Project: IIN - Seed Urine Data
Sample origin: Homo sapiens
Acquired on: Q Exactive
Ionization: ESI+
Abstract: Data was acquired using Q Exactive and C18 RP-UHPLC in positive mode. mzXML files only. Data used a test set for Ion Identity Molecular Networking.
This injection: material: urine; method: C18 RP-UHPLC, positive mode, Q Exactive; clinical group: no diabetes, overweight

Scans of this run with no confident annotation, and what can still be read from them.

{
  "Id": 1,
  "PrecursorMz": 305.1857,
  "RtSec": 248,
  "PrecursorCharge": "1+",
  "ms2": [[81.0700, 3], [83.0856, 3], [85.0284, 13, "C4H5O2+"], [86.0317, 6], [87.0327, 4], [95.0854, 7, "C7H11+"], [124.0755, 4], [126.0218, 7], [126.0912, 3], [130.0499, 5, "C5H8NO3+"], [136.0755, 6, "C8H10NO+"], [138.0913, 9, "C8H12NO+"], [165.0544, 3], [166.0861, 13, "C9H12NO2+"], [172.1155, 3], [180.1018, 100, "C10H14NO2+"], [181.1059, 6], [182.0812, 3], [201.0942, 4], [218.1210, 11], [245.1645, 10, "C15H21N2O+"], [246.1151, 6], [260.1313, 3], [305.1861, 6, "precursor"]]
}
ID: Best ion formula, uncertain: C17H25N2O3+.

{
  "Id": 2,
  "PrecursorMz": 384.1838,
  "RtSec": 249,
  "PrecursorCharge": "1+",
  "ms2": [[67.0545, 25, "C5H7+"], [70.0654, 12, "C4H8N+"], [79.0543, 9, "C6H7+"], [81.0701, 16, "C6H9+"], [85.0284, 29, "C4H5O2+"], [88.0393, 17, "C3H6NO2+"], [91.0540, 12, "C7H7+"], [93.0698, 16, "C7H9+"], [95.0855, 19, "C7H11+"], [97.0106, 14, "C5H5S+"], [100.0392, 9, "C4H6NO2+"], [105.0698, 11, "C8H9+"], [107.0854, 13, "C8H11+"], [109.1012, 13, "C8H13+"], [114.0549, 59, "C5H8NO2+"], [119.0852, 12, "C9H11+"], [121.1009, 8, "C9H13+"], [123.0260, 9, "C7H7S+"], [125.0959, 11, "C8H13O+"], [131.0882, 14, "C7H15S+"], [140.0343, 10, "C6H6NO3+"], [142.0499, 22, "C6H8NO3+"], [145.1018, 8, "C11H13+"], [158.0441, 9, "C6H8NO4+"], [160.0604, 100, "C6H10NO4+"], [173.0996, 11, "C9H17OS+"], [306.1512, 14, "C17H24NO2S+"], [320.1676, 13, "C18H26NO2S+"]]
}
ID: Best ion formula, uncertain: C19H30NO5S+. This ion alone may not settle the call.

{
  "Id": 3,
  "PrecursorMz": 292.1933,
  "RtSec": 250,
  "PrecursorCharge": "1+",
  "ms2": [[55.0548, 8, "C4H7+"], [58.9954, 9, "C2H3S+"], [67.0547, 8, "C5H7+"], [69.0702, 24, "C5H9+"], [76.0218, 13, "C2H6NS+"], [77.0058, 99, "C2H5OS+"], [81.0700, 21, "C6H9+"], [83.0857, 14, "C6H11+"], [84.0445, 7, "C4H6NO+"], [86.9900, 9, "C3H3OS+"], [88.0394, 9, "C3H6NO2+"], [93.0697, 7, "C7H9+"], [94.0321, 100, "C2H8NOS+"], [95.0856, 17, "C7H11+"], [105.0005, 24, "C3H5O2S+"], [107.0855, 7, "C8H11+"], [130.0499, 20, "C5H8NO3+"], [135.1168, 9, "C10H15+"], [142.1591, 11, "C9H20N+"], [161.1328, 10, "C12H17+"], [164.0529, 30], [200.1470, 13, "C11H22NS+"], [229.1254, 18, "C12H21O2S+"], [246.1520, 40, "C12H24NO2S+"], [274.1471, 12], [275.1308, 31], [275.1668, 7, "C14H27O3S+"], [292.1894, 11]]
}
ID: Likely formula C14H29NO3S ([M+H]+, ion C14H30NO3S+).

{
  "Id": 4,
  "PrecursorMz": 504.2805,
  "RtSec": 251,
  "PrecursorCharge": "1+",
  "ms2": [[60.0812, 11, "C3H10N+"], [69.0702, 7, "C5H9+"], [83.0857, 6, "C6H11+"], [85.0285, 94, "C4H5O2+"], [149.1325, 6, "C11H17+"], [167.1431, 6, "C11H19O+"], [227.0700, 4], [269.1745, 18, "C15H25O4+"], [328.2480, 100, "C18H34NO4+"], [329.2514, 9], [504.2807, 15, "precursor"]]
}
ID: Best ion formula, uncertain: C24H42NO10+. This scan alone may not settle the call.

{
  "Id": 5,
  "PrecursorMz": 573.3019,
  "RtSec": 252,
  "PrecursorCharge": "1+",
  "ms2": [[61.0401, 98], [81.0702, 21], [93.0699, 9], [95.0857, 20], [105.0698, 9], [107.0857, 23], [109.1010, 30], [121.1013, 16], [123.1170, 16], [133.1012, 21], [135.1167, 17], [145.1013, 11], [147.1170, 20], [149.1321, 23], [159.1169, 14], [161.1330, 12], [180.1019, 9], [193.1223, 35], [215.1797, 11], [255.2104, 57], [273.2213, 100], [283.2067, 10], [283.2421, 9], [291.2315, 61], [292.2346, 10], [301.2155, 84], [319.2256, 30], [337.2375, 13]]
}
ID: Fragments with one fitting formula: 161.1330 C12H17+, 159.1169 C12H15+, 149.1321 C11H17+, 147.1170 C11H15+, 145.1013 C11H13+, 135.1167 C10H15+, 133.1012 C10H13+, 123.1170 C9H15+, 121.1013 C9H13+, 109.1010 C8H13+, 107.0857 C8H11+, 105.0698 C8H9+, 95.0857 C7H11+, 93.0699 C7H9+, 81.0702 C6H9+. Ranked ion formulas (unconfirmed): C27H45N2O11+ (score 0.28, explains 100%).

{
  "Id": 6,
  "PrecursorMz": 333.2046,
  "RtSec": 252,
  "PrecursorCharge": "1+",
  "ms2": [[67.0546, 21, "C5H7+"], [81.0700, 34, "C6H9+"], [84.0444, 19], [85.0286, 20, "C4H5O2+"], [93.0699, 31, "C7H9+"], [95.0856, 37, "C7H11+"], [105.0701, 16, "C8H9+"], [107.0856, 28, "C8H11+"], [109.1012, 22, "C8H13+"], [119.0858, 22, "C9H11+"], [121.1014, 29, "C9H13+"], [122.0271, 57], [130.0500, 100], [133.1014, 28, "C10H13+"], [145.1011, 22, "C11H13+"], [149.1326, 17, "C11H17+"], [159.1169, 28, "C12H15+"], [164.0382, 20], [173.1325, 19, "C13H17+"], [195.1378, 31, "C12H19O2+"], [213.1487, 16, "C12H21O3+"], [219.1379, 33, "C14H19O2+"], [237.1474, 24, "C14H21O3+"], [255.1583, 22, "C14H23O4+"], [292.1985, 37], [297.1857, 19, "C20H25O2+"], [315.1964, 29, "C20H27O3+"], [333.2061, 26, "precursor"]]
}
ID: Best ion formula, uncertain: C20H29O4+. This scan alone may not settle the call.

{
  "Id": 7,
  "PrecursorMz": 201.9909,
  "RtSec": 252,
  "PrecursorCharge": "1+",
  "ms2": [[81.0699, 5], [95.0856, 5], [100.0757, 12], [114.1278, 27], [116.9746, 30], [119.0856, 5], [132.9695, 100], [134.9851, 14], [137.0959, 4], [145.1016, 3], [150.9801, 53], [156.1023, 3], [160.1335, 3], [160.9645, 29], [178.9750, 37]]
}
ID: Reads as inorganic or metal-containing ion.

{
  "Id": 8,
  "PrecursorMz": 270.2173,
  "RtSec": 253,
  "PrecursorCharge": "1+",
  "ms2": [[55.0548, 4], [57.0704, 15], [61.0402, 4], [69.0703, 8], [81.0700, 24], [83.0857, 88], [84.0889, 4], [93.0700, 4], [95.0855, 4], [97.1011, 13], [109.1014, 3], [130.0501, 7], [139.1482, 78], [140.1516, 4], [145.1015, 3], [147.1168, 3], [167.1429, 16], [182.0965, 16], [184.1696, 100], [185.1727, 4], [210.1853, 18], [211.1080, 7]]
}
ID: Fragments with one fitting formula: 167.1429 C11H19O+, 139.1482 C10H19+, 97.1011 C7H13+, 83.0857 C6H11+, 81.0700 C6H9+, 69.0703 C5H9+, 57.0704 C4H9+. Ranked ion formulas (unconfirmed): C14H28N3O2+ (score 0.45, explains 80%).

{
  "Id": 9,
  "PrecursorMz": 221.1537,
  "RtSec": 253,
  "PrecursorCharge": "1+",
  "ms2": [[69.0703, 23, "C5H9+"], [79.0543, 20, "C6H7+"], [81.0701, 23, "C6H9+"], [89.9636, 30], [91.0543, 32, "C7H7+"], [93.0698, 27, "C7H9+"], [95.0857, 38, "C7H11+"], [105.0335, 100, "C7H5O+"], [105.0699, 52, "C8H9+"], [107.0855, 30, "C8H11+"], [119.0855, 54, "C9H11+"], [121.1013, 25, "C9H13+"], [131.9856, 22], [132.9695, 45], [133.1011, 28, "C10H13+"], [147.1170, 28, "C11H15+"], [149.9961, 50], [150.9800, 22], [160.9647, 22], [161.1326, 97, "C12H17+"], [175.1479, 22, "C13H19+"], [178.9753, 20], [181.0720, 32], [193.0011, 21], [194.0925, 51], [203.1429, 20, "C14H19O+"], [203.1799, 21], [221.1531, 52, "precursor"]]
}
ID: Likely formula C14H20O2 ([M+H]+, ion C14H21O2+).

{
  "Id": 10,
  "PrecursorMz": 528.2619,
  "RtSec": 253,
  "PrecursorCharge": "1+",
  "ms2": [[76.0395, 11, "C2H6NO2+"], [81.0700, 13, "C6H9+"], [95.0855, 12, "C7H11+"], [105.0698, 9, "C8H9+"], [107.0854, 14, "C8H11+"], [109.1012, 10, "C8H13+"], [119.0855, 10, "C9H11+"], [121.1012, 10, "C9H13+"], [133.1011, 9, "C10H13+"], [135.1168, 9, "C10H15+"], [145.1012, 23, "C11H13+"], [147.1169, 16, "C11H15+"], [149.1325, 11, "C11H17+"], [159.1169, 10, "C12H15+"], [161.1325, 11, "C12H17+"], [199.1480, 12, "C15H19+"], [201.1637, 14, "C15H21+"], [213.1639, 12, "C16H21+"], [215.1796, 26, "C16H23+"], [309.2568, 100, "C23H33+"], [310.2605, 11], [319.2419, 18, "C24H31+"], [337.2522, 36, "C24H33O+"], [355.2633, 75, "C24H35O2+"], [356.2658, 8], [412.2840, 12], [430.2951, 90, "C26H40NO4+"], [431.2979, 11]]
}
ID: Likely formula C26H41NO8S ([M+H]+, ion C26H42NO8S+). Class: Steroids and steroid derivatives.
Candidates for C26H41NO8S [M+H]+, with the chance of each: CC(CCC(=O)NCC(=O)O)C1CCC2C3CCC4CC(OS(=O)(=O)O)CCC4(C)C3CC(=O)C12C (in silico) 12%; not listed 88%

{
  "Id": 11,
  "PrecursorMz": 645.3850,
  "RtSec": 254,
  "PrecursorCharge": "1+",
  "ms2": [[81.0701, 15, "C6H9+"], [85.0649, 10, "C5H9O+"], [95.0858, 13, "C7H11+"], [107.0855, 13, "C8H11+"], [114.0662, 27], [133.1014, 10, "C10H13+"], [141.0181, 14, "C6H5O4+"], [141.0912, 16, "C8H13O2+"], [145.1012, 15, "C11H13+"], [147.1171, 11, "C11H15+"], [159.1015, 21, "C8H15O3+"], [159.1165, 13, "C12H15+"], [173.1326, 11, "C13H17+"], [180.1021, 13], [199.1484, 12, "C15H19+"], [211.1483, 10, "C16H19+"], [213.1636, 13, "C16H21+"], [253.1949, 28, "C19H25+"], [321.2574, 11, "C24H33+"], [339.2677, 14, "C24H35O+"], [355.2643, 10], [361.2887, 10], [379.2996, 27], [397.3104, 63], [398.3135, 10], [415.3208, 100, "C27H43O3+"], [416.3254, 13], [433.3322, 32, "C27H45O4+"]]
}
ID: Best ion formula, uncertain: C33H57O12+.

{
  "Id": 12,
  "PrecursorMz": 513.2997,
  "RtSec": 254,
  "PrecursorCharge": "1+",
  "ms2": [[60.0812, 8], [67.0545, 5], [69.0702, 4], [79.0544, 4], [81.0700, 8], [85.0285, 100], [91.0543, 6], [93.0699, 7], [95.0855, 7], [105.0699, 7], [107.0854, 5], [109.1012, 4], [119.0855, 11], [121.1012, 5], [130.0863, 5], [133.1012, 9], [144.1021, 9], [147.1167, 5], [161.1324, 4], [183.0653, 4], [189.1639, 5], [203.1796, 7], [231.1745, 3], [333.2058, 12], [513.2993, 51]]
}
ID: Fragments with one fitting formula: 144.1021 C7H14NO2+, 133.1012 C10H13+, 119.0855 C9H11+, 107.0854 C8H11+, 105.0699 C8H9+, 95.0855 C7H11+, 93.0699 C7H9+, 91.0543 C7H7+, 85.0285 C4H5O2+, 81.0700 C6H9+, 60.0812 C3H10N+. Possible markers: 85.0285 (the acylcarnitine marker). Ranked ion formulas (unconfirmed): C26H45N2O6S+ (score 0.17, explains 100%).

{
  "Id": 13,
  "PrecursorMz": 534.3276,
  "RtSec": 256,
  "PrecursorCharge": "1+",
  "ms2": [[62.0605, 40, "C2H8NO+"], [81.0700, 24, "C6H9+"], [84.0444, 9, "C4H6NO+"], [88.0393, 14, "C3H6NO2+"], [93.0699, 14, "C7H9+"], [95.0855, 28, "C7H11+"], [105.0699, 10, "C8H9+"], [107.0855, 18, "C8H11+"], [109.1012, 22, "C8H13+"], [112.0215, 100], [113.0256, 9], [119.0855, 13, "C9H11+"], [121.1012, 19, "C9H13+"], [123.1168, 12, "C9H15+"], [130.0499, 78, "C5H8NO3+"], [135.1168, 17, "C10H15+"], [147.1167, 13, "C11H15+"], [149.1323, 10, "C11H17+"], [159.1167, 9, "C12H15+"], [161.1327, 11, "C12H17+"], [177.1637, 12, "C13H21+"], [180.1019, 58, "C10H14NO2+"], [241.0640, 52], [242.0678, 14], [322.2739, 57, "C20H36NO2+"], [340.2850, 24, "C20H38NO3+"], [358.2951, 11, "C20H40NO4+"], [359.2204, 11]]
}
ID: Likely formula C26H47NO10 ([M+H]+, ion C26H48NO10+). This scan alone may not settle the call.

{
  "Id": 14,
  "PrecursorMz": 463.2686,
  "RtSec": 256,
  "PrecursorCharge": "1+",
  "ms2": [[69.0702, 26, "C5H9+"], [81.0700, 89, "C6H9+"], [85.0286, 46, "C4H5O2+"], [93.0699, 68, "C7H9+"], [95.0855, 75, "C7H11+"], [105.0699, 55, "C8H9+"], [107.0855, 100, "C8H11+"], [109.1013, 50, "C8H13+"], [119.0855, 69, "C9H11+"], [121.0647, 30, "C8H9O+"], [121.1012, 68, "C9H13+"], [123.1169, 24, "C9H15+"], [131.0857, 23, "C10H11+"], [133.1012, 63, "C10H13+"], [135.1166, 42, "C10H15+"], [145.1012, 41, "C11H13+"], [147.1168, 56, "C11H15+"], [149.1324, 46, "C11H17+"], [157.1013, 25, "C12H13+"], [159.1169, 53, "C12H15+"], [161.1327, 44, "C12H17+"], [173.1322, 37, "C13H17+"], [175.1484, 44, "C13H19+"], [187.1482, 27, "C14H19+"], [189.1640, 24, "C14H21+"], [213.1640, 27, "C16H21+"], [233.1540, 61, "C15H21O2+"], [269.2264, 70, "C20H29+"]]
}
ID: Best ion formula, uncertain: C26H39O7+.

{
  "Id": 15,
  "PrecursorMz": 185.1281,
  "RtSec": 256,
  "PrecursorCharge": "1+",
  "ms2": [[81.0700, 3], [83.0855, 3], [84.9598, 23], [98.0600, 9, "C5H8NO+"], [98.9865, 5], [100.0756, 7, "C5H10NO+"], [102.9702, 6], [116.9971, 8], [125.1073, 25, "C7H13N2+"], [126.0551, 4], [126.0913, 100, "C7H12NO+"], [127.0946, 4], [135.0075, 9], [138.0549, 4], [143.1178, 13, "C7H15N2O+"], [144.9919, 3], [149.0711, 4], [163.0026, 16], [167.0814, 3], [185.1284, 19, "precursor"]]
}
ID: Likely formula C9H16N2O2 ([M+H]+, ion C9H17N2O2+).
Candidates for C9H16N2O2 [M+H]+, with the chance of each: N-[3-(2-oxopyrrolidin-1-yl)propyl]acetamide, CC(=O)NCCCN1CCCC1=O 46%; not listed 54%

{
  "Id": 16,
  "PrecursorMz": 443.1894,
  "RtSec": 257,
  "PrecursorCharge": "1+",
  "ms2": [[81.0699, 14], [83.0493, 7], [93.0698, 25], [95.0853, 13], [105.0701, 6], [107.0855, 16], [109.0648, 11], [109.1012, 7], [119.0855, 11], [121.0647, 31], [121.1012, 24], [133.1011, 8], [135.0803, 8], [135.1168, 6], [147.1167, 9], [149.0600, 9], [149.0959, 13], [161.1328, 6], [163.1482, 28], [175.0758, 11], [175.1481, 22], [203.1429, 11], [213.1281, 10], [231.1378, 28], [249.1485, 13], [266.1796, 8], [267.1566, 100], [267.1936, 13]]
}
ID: Precursor loses C6H8O6 to 267.1566, C12H20O10 to 119.0855. Fragments with one fitting formula: 163.1482 C12H19+, 161.1328 C12H17+, 149.0959 C10H13O+, 147.1167 C11H15+, 135.1168 C10H15+, 135.0803 C9H11O+, 133.1011 C10H13+, 121.1012 C9H13+, 121.0647 C8H9O+, 119.0855 C9H11+, 109.1012 C8H13+, 109.0648 C7H9O+, 107.0855 C8H11+, 105.0701 C8H9+, 95.0853 C7H11+, 93.0698 C7H9+, 83.0493 C5H7O+, 81.0699 C6H9+. Ranked ion formulas (unconfirmed): C19H32NaO10+ (score 0.16, explains 100%).

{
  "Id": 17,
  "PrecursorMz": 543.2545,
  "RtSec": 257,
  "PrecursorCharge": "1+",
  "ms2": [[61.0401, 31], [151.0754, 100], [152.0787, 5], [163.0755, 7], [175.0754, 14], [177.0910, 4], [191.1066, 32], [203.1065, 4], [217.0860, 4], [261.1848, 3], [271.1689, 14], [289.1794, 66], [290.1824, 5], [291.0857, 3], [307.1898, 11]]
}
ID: Ranked ion formulas (unconfirmed): C25H39N2O11+ (score 0.45, explains 98%).

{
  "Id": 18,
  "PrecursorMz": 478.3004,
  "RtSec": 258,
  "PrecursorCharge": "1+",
  "ms2": [[60.0448, 7, "C2H6NO+"], [61.0401, 37], [69.0702, 10, "C5H9+"], [81.0700, 17, "C6H9+"], [83.0856, 9, "C6H11+"], [93.0699, 8, "C7H9+"], [95.0854, 26, "C7H11+"], [97.1013, 8, "C7H13+"], [107.0856, 10, "C8H11+"], [109.1012, 15, "C8H13+"], [119.0853, 8, "C9H11+"], [121.1012, 10, "C9H13+"], [123.1167, 11, "C9H15+"], [133.1009, 12, "C10H13+"], [135.1166, 8, "C10H15+"], [141.0182, 10, "C6H5O4+"], [147.1168, 8, "C11H15+"], [189.1638, 18, "C14H21+"], [207.1743, 23, "C14H23O+"], [223.1689, 13, "C14H23O2+"], [224.2371, 11, "C15H30N+"], [225.1845, 13, "C14H25O2+"], [242.2476, 53, "C15H32NO+"], [249.1854, 9, "C16H25O2+"], [266.2475, 27, "C17H32NO+"], [284.2580, 100, "C17H34NO2+"], [285.2617, 10], [377.1746, 18]]
}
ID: Best ion formula, uncertain: C23H44NO9+.

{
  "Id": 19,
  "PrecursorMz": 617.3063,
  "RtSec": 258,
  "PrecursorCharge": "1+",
  "ms2": [[61.0403, 5], [81.0699, 9, "C6H9+"], [85.0285, 11, "C4H5O2+"], [95.0859, 12, "C7H11+"], [135.0800, 7, "C9H11O+"], [141.0184, 9, "C6H5O4+"], [159.1167, 8, "C12H15+"], [180.1019, 30, "C10H14NO2+"], [181.1055, 26], [196.1335, 27, "C11H18NO2+"], [197.0803, 58, "C10H13O4+"], [198.0841, 24], [281.2259, 10, "C21H29+"], [321.2169, 22, "C18H29N2O3+"], [341.2427, 6, "C18H33N2O4+"], [368.3014, 7], [376.1349, 7], [405.2542, 57, "C26H33N2O2+"], [406.2616, 6], [423.2650, 100, "C26H35N2O3+"], [424.2685, 11], [441.2755, 66, "C26H37N2O4+"]]
}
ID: Best ion formula, uncertain: C32H45N2O10+.
